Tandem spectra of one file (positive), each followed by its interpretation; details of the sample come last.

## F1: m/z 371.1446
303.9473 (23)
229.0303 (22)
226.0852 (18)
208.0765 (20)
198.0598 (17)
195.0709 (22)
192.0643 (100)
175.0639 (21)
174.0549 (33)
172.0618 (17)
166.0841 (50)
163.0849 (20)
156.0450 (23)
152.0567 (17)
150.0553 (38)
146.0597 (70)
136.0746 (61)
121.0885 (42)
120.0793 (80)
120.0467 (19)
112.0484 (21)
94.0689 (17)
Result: Unassigned. RT = 1.5 min

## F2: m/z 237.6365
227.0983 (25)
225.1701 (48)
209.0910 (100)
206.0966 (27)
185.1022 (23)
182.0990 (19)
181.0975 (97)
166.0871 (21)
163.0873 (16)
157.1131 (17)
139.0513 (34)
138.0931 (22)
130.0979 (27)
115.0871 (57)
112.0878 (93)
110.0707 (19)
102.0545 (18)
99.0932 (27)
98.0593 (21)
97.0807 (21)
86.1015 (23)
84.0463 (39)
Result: No confident match or formula. RT = 2.0 min

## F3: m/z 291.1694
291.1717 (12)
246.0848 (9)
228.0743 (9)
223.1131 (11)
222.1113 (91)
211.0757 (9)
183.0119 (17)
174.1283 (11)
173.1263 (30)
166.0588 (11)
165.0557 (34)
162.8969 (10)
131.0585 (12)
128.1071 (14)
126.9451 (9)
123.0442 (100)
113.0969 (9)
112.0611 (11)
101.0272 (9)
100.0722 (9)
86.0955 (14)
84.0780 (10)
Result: Candidate ion formulas, none certain: C16H23N2O3+ (62% of fragment height). Top candidate: [M+H]+ of C16H22N2O3. If C16H23N2O3+: main product ions: 222.1113 C12H16NO3+, 173.1263 C8H17N2O2+, 165.0557 C9H9O3+, 131.0585 C8H7N2+, 128.1071 C7H14NO+, 123.0442 C7H7O2+, 113.0969 C7H13O+, 86.0955 C5H12N+. RT = 2.1 min

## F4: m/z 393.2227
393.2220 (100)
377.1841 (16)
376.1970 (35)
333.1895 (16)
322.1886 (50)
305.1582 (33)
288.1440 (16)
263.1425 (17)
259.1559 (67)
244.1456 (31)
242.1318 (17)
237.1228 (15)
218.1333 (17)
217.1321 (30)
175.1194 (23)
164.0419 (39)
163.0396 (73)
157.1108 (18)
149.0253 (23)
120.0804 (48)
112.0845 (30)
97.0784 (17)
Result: Neutral losses: NH3 to 376.1970. RT = 2.2 min

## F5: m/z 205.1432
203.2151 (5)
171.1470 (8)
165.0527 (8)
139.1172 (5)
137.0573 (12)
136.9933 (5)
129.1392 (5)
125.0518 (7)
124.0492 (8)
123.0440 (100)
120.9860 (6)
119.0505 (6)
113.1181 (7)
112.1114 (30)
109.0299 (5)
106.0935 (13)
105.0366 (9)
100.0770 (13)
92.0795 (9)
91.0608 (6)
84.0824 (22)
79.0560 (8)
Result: By mass alone: 112.1114 C7H14N+, 84.0824 C5H10N+. RT = 2.2 min

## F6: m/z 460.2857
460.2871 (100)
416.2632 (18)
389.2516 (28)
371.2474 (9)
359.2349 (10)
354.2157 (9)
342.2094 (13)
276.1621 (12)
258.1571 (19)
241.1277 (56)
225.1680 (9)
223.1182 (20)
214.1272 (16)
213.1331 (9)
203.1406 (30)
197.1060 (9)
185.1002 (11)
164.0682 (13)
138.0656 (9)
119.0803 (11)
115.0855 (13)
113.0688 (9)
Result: By mass alone: 115.0855 C5H11N2O+. RT = 2.2 min

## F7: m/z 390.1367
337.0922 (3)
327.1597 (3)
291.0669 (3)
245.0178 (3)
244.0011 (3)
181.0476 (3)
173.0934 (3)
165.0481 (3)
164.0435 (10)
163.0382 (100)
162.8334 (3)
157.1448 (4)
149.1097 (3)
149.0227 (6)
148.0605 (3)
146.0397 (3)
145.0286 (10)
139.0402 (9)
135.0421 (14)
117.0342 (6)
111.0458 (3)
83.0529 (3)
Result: C16H24NO10+; most likely C16H20O10 as [M+NH4]+. No structure assigned. Estimated probability 0.86. RT = 2.4 min.
Peaks: 117.0342 C8H5O+ | 135.0421 C8H7O2+ | 139.0402 C7H7O3+ | 145.0286 C9H5O2+ | 149.0227 C8H5O3+ | 163.0382 C9H7O3+

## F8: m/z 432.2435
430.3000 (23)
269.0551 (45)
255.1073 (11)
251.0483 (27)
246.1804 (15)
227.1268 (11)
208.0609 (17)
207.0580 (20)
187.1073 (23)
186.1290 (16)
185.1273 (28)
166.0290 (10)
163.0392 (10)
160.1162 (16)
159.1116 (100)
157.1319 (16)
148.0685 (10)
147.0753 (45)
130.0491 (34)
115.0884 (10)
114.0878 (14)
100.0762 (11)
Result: C18H34N5O7+; most likely C18H33N5O7 as [M+H]+. No structure assigned. A better scan would help confirm this. Estimated probability 0.82. RT = 2.7 min.
Structure candidates for C18H33N5O7 [M+H]+, most likely first: CC(C)C(NC(=O)C(N)CO)C(=O)NC(C(=O)NC(CCC(N)=O)C(=O)O)C(C)C (in silico): 0.14 | other: 0.86
Peaks: 100.0762 C5H10NO+ | 115.0884 C5H11N2O+ | 130.0491 C5H8NO3+ | 147.0753 C5H11N2O3+ | 159.1116 C7H15N2O2+ | 163.0392 C9H7O3+ | 185.1273 C9H17N2O2+ | 186.1290 C13H16N+ | 187.1073 C8H15N2O3+ | 246.1804 C11H24N3O3+ | 255.1073 C10H15N4O4+

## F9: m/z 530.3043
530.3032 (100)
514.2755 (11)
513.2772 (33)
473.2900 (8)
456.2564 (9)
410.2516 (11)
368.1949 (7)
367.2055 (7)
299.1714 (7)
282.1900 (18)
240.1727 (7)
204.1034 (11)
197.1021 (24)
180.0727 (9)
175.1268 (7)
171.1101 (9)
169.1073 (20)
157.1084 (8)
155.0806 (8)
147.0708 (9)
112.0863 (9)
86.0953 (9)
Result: Neutral losses: NH3 to 513.2772. By mass alone: 86.0953 C5H12N+. RT = 2.7 min

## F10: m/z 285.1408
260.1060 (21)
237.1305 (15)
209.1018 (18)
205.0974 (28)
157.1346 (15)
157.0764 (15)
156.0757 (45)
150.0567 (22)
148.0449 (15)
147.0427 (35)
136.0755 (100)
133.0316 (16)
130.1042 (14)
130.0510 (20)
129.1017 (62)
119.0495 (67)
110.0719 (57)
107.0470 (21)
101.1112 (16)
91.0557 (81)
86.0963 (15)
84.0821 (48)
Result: By mass alone: 86.0963 C5H12N+, 84.0821 C5H10N+. RT = 2.8 min

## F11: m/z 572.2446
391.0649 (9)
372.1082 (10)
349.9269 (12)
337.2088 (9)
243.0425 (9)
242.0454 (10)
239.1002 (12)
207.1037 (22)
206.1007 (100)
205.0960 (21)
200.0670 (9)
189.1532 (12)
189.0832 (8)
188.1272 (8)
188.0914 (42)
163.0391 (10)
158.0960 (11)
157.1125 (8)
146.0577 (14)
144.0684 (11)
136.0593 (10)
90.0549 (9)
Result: By mass alone: 90.0549 C3H8NO2+. RT = 3.1 min

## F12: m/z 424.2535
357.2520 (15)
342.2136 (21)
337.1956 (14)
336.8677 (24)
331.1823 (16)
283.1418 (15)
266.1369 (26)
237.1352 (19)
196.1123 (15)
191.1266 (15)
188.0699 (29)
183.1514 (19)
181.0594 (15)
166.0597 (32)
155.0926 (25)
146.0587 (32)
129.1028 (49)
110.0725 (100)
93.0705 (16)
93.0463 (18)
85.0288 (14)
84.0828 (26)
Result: By mass alone: 93.0705 C7H9+, 85.0288 C4H5O2+. RT = 3.2 min

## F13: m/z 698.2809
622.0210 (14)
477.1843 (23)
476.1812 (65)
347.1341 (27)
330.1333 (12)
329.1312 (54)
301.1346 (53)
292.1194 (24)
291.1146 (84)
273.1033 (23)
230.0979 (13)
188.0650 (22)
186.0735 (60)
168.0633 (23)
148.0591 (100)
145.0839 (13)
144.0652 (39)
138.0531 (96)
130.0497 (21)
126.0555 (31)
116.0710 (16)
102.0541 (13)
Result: By mass alone: 116.0710 C5H10NO2+, 102.0541 C4H8NO2+. RT = 3.2 min

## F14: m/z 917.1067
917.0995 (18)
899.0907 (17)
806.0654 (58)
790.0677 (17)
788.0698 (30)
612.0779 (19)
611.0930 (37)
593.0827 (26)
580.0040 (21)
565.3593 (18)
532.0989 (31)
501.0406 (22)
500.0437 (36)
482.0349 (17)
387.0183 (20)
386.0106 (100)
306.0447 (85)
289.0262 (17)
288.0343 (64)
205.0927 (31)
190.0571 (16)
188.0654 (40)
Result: Neutral losses: H2O to 899.0907, C5H7NO3 to 788.0698. RT = 3.2 min

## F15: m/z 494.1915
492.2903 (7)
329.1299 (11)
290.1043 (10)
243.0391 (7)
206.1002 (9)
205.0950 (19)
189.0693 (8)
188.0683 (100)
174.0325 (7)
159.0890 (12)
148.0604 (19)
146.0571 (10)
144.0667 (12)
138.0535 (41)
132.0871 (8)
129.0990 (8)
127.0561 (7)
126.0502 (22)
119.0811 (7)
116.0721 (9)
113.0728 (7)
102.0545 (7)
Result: By mass alone: 116.0721 C5H10NO2+, 113.0728 C5H9N2O+, 102.0545 C4H8NO2+. RT = 3.2 min

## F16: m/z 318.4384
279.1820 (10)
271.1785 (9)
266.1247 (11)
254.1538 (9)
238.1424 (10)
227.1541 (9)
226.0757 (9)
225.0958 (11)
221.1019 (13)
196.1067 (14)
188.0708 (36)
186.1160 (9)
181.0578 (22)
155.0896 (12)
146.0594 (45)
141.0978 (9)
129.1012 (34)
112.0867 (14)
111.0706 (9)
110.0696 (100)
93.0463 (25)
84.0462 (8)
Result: By mass alone: 84.0462 C4H6NO+. RT = 3.2 min

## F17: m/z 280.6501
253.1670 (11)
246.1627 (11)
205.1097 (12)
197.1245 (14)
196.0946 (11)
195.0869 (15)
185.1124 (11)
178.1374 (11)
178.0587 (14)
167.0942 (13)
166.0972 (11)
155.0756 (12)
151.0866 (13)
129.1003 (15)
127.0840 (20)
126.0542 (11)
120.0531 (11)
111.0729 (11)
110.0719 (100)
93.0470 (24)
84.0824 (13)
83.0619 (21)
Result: No annotation. RT = 3.4 min

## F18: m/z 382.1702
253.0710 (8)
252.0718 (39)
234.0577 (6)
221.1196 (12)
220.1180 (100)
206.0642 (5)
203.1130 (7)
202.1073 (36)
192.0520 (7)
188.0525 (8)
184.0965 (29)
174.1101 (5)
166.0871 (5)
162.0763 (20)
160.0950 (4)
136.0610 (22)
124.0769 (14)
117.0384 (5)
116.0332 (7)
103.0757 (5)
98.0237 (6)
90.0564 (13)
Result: Tentatively CC(C)(COC1OC(CO)C(O)C(O)C1O)C(O)C(=O)NCCC(=O)O or a related isomer (C15H27NO10, [M+H]+). Likely class: Fatty Acyls. Estimated probability 0.53. RT = 3.7 min.
Structure candidates for C15H27NO10 [M+H]+, most likely first: CC(C)(COC1OC(CO)C(O)C(O)C1O)C(O)C(=O)NCCC(=O)O: 0.23 | other: 0.77
Peaks: 90.0564 C3H8NO2+ | 98.0237 C4H4NO2+ | 103.0757 C5H11O2+ | 116.0332 C4H6NO3+ | 124.0769 C7H10NO+ | 136.0610 C4H10NO4+ | 160.0950 C7H14NO3+ | 162.0763 C6H12NO4+ | 166.0871 C9H12NO2+ | 184.0965 C9H14NO3+ | 192.0520 C6H10NO6+ | 202.1073 C9H16NO4+ | 206.0642 C7H12NO6+ | 220.1180 C9H18NO5+ | 252.0718 C8H14NO8+ | 253.0710 C12H13O6+

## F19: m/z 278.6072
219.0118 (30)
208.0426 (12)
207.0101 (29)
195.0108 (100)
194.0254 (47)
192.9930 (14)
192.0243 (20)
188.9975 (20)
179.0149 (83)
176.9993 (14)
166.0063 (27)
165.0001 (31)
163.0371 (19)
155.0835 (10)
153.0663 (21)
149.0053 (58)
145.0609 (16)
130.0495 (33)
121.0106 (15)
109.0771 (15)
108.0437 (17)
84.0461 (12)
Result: No annotation. RT = 3.8 min

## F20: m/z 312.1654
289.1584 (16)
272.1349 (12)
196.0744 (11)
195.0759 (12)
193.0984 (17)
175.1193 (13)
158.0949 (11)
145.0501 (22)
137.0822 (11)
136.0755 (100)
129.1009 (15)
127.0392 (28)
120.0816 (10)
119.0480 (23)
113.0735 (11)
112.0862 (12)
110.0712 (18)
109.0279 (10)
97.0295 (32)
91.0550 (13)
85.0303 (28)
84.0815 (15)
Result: By mass alone: 84.0815 C5H10N+. RT = 4.1 min

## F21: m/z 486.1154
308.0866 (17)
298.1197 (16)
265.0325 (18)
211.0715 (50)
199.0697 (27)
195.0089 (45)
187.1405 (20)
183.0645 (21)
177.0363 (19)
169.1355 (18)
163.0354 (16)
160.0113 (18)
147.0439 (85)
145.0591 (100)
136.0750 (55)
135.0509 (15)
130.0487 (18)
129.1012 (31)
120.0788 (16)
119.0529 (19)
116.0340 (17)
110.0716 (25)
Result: C19H24N3O10S+; most likely C19H23N3O10S as [M+H]+. No structure assigned. A better scan would help confirm this. Estimated probability 0.83. RT = 4.2 min.
Structure candidates for C19H23N3O10S [M+H]+, most likely first: NC(CCC(=O)NC(CSC(=Cc1ccc(O)c(O)c1)C(=O)O)C(=O)NCC(=O)O)C(=O)O: 0.30 | NC(CCC(=O)NC(CSc1c(C=CC(=O)O)ccc(O)c1O)C(=O)NCC(=O)O)C(=O)O: 0.15 | other: 0.55
Peaks: 110.0716 C5H8N3+ | 116.0340 C4H6NO3+ | 119.0529 C5H11OS+ | 130.0487 C5H8NO3+ | 136.0750 C8H10NO+ | 145.0591 C5H9N2O3+ | 147.0439 C9H7O2+ | 163.0354 C4H7N2O5+ | 177.0363 C10H9OS+ | 183.0645 C9H11O4+ | 199.0697 C8H11N2O4+ | 211.0715 C9H11N2O4+

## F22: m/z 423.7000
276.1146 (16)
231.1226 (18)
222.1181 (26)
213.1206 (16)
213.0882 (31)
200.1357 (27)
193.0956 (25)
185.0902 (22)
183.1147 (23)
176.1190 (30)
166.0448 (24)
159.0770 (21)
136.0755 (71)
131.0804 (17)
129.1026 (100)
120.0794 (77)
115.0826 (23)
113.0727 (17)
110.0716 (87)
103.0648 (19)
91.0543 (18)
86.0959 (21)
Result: By mass alone: 113.0727 C5H9N2O+, 86.0959 C5H12N+. RT = 4.4 min

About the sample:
Organism: Solanum tuberosum
MS platform: maXis Impact
Preparation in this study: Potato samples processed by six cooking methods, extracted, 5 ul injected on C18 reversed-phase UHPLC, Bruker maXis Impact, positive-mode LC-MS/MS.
Flesh color: Red
Strain: All Red
Material: potato tuber
Method: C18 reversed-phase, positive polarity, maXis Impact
Treatment: Microwaved
Title: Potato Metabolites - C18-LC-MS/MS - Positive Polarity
Keywords: Potato metabolites
Repository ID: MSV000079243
